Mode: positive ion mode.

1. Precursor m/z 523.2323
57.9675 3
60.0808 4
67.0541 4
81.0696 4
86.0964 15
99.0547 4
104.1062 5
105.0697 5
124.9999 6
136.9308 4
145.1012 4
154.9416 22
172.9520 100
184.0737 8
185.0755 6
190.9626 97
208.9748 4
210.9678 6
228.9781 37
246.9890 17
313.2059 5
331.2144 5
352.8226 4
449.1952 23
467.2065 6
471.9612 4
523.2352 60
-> By mass alone: 105.0697 C8H9+, 104.1062 C5H14NO+, 86.0964 C5H12N+. Energy setting: 27.5.

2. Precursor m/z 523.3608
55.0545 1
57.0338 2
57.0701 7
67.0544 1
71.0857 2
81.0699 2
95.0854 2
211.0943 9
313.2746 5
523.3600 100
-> Best ion formula, uncertain: C28H52NaO7+. Energy setting: 27.5.
Assigned peaks: 523.3600 C28H52NaO7+ precursor | 313.2746 C19H37O3+ | 211.0943 C9H16NaO4+ | 95.0854 C7H11+ | 81.0699 C6H9+ | 71.0857 C5H11+ | 67.0544 C5H7+ | 57.0701 C4H9+ | 57.0338 C3H5O+ | 55.0545 C4H7+

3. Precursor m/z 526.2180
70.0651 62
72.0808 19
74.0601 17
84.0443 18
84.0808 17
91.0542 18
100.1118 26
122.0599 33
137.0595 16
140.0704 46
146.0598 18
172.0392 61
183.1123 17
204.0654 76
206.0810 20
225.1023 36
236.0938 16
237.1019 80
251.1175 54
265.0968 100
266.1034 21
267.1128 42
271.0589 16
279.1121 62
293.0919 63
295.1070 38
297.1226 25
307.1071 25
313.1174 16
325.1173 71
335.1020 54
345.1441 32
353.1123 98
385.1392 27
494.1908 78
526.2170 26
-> Formula candidates: C27H32N3O8+ (score 0.61, explains 100%). The first would be C27H31N3O8 as [M+H]+. Under C27H32N3O8+: assigned ions: 494.1908 C26H28N3O7+, 385.1392 C20H21N2O6+, 353.1123 C19H17N2O5+, 345.1441 C18H21N2O5+, 335.1020 C19H15N2O4+, 325.1173 C18H17N2O4+, 313.1174 C17H17N2O4+, 307.1071 C18H15N2O3+, 297.1226 C17H17N2O3+, 295.1070 C17H15N2O3+, 293.0919 C17H13N2O3+, 279.1121 C17H15N2O2+, 271.0589 C15H11O5+, 267.1128 C16H15N2O2+, 265.0968 C16H13N2O2+, 251.1175 C16H15N2O+, 237.1019 C15H13N2O+, 225.1023 C14H13N2O+, 206.0810 C11H12NO3+, 204.0654 C11H10NO3+, 183.1123 C9H15N2O2+, 172.0392 C10H6NO2+, 146.0598 C9H8NO+, 140.0704 C7H10NO2+, 137.0595 C8H9O2+, 122.0599 C7H8NO+, 100.1118 C6H14N+, 91.0542 C7H7+, 84.0808 C5H10N+, 84.0443 C4H6NO+, 74.0601 C3H8NO+, 72.0808 C4H10N+, 70.0651 C4H8N+. Neutral losses: CH4O to 494.1908. Energy setting: 27.5.

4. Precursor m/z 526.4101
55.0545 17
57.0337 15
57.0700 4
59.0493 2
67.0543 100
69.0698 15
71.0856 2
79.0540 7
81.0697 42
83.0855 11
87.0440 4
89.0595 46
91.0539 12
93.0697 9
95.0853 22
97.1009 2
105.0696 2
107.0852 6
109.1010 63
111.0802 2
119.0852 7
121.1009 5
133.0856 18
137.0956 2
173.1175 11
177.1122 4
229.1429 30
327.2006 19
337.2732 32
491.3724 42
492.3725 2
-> Best ion formula, uncertain: C30H56NO6+. Energy setting: 27.5.
Assigned peaks: 491.3724 C30H51O5+ (loss of H2O + NH3) | 337.2732 C21H37O3+ | 229.1429 C12H21O4+ | 173.1175 C9H17O3+ | 121.1009 C9H13+ | 119.0852 C9H11+ | 109.1010 C8H13+ | 107.0852 C8H11+ | 95.0853 C7H11+ | 93.0697 C7H9+ | 91.0539 C7H7+ | 87.0440 C4H7O2+ | 83.0855 C6H11+ | 81.0697 C6H9+ | 79.0540 C6H7+ | 69.0698 C5H9+ | 67.0543 C5H7+ | 57.0700 C4H9+ | 57.0337 C3H5O+ | 55.0545 C4H7+

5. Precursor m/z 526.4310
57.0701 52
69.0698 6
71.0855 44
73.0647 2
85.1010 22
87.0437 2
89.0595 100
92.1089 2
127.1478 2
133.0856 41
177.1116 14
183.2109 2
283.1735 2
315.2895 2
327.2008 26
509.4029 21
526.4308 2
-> [M+NH4]+ of C27H56O8; a weak lead is CCCCCCCCCCCCCOCCOCCOCCOCCOCCOCCOCCO or something close to it. Likely class: Organooxygen compounds. Energy setting: 27.5.
Possible structures for C27H56O8 [M+NH4]+ (probability): 69% CCCCCCCCCCCCCOCCOCCOCCOCCOCCOCCOCCO | 4% CC(C)CCCCCCCCCCOCCOCCOCCOCCOCCOCCOCCO | 27% none of these
Assigned peaks: 526.4308 C27H60NO8+ precursor | 509.4029 C27H57O8+ (loss of NH3) | 327.2008 C14H31O8+ | 85.1010 C6H13+ | 71.0855 C5H11+ | 69.0698 C5H9+ | 57.0701 C4H9+

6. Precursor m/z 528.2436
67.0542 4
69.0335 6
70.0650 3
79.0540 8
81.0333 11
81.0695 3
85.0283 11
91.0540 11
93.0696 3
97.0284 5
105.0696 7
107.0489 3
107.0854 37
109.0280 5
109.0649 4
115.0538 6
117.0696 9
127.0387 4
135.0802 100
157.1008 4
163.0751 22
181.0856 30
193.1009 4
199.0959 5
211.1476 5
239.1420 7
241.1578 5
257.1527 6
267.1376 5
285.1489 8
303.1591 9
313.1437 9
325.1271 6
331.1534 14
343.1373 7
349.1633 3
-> Ion C25H38NO11+, likely [M+NH4]+ of C25H34O11; structure open. Energy setting: 27.5.
Assigned peaks: 343.1373 C16H23O8+ | 331.1534 C19H23O5+ | 325.1271 C16H21O7+ | 303.1591 C18H23O4+ | 285.1489 C18H21O3+ | 267.1376 C18H19O2+ | 257.1527 C17H21O2+ | 241.1578 C17H21O+ | 239.1420 C17H19O+ | 211.1476 C16H19+ | 199.0959 C10H15O4+ | 193.1009 C15H13+ | 181.0856 C10H13O3+ | 163.0751 C10H11O2+ | 135.0802 C9H11O+ | 117.0696 C9H9+ | 115.0538 C9H7+ | 109.0649 C7H9O+ | 109.0280 C6H5O2+ | 107.0854 C8H11+ | 105.0696 C8H9+ | 97.0284 C5H5O2+ | 91.0540 C7H7+ | 85.0283 C4H5O2+ | 81.0333 C5H5O+ | 79.0540 C6H7+ | 69.0335 C4H5O+

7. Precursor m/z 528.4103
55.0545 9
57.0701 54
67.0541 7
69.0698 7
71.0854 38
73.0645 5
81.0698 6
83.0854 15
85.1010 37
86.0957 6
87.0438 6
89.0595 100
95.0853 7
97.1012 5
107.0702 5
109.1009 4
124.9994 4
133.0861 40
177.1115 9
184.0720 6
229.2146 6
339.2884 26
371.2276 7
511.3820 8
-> [M+NH4]+ of C26H54O9; a weak lead is CCCCCCCCCCOCCOCCOCCOCCOCCOCCOCCOCCO or something close to it. Likely class: Organooxygen compounds. Energy setting: 27.5.
Possible structures for C26H54O9 [M+NH4]+ (probability): 69% CCCCCCCCCCOCCOCCOCCOCCOCCOCCOCCOCCO | 31% none of these
Assigned peaks: 511.3820 C26H55O9+ (loss of NH3) | 371.2276 C16H35O9+ | 177.1115 C8H17O4+ | 133.0861 C6H13O3+ | 109.1009 C8H13+ | 107.0702 C4H11O3+ | 97.1012 C7H13+ | 95.0853 C7H11+ | 89.0595 C4H9O2+ | 87.0438 C4H7O2+ | 85.1010 C6H13+ | 83.0854 C6H11+ | 81.0698 C6H9+ | 73.0645 C4H9O+ | 71.0854 C5H11+ | 69.0698 C5H9+ | 67.0541 C5H7+ | 57.0701 C4H9+ | 55.0545 C4H7+

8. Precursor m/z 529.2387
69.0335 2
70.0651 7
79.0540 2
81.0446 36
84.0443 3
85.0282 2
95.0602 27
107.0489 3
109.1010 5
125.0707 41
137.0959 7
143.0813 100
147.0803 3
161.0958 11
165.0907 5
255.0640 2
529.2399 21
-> Formula candidates: C24H37N2O11+ (score 0.51, explains 100%). Under C24H37N2O11+: fragment formulas: 165.0907 C10H13O2+, 161.0958 C11H13O+, 143.0813 C6H11N2O2+, 137.0959 C9H13O+, 125.0707 C6H9N2O+, 109.1010 C8H13+, 95.0602 C5H7N2+, 81.0446 C4H5N2+, 70.0651 C4H8N+. Energy setting: 27.5.

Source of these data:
Species named by the depositors: Glycine max
MS platform: Q Exactive
Dataset: Reference metabolome of Glycine max, several tissues, redundant spectra removed
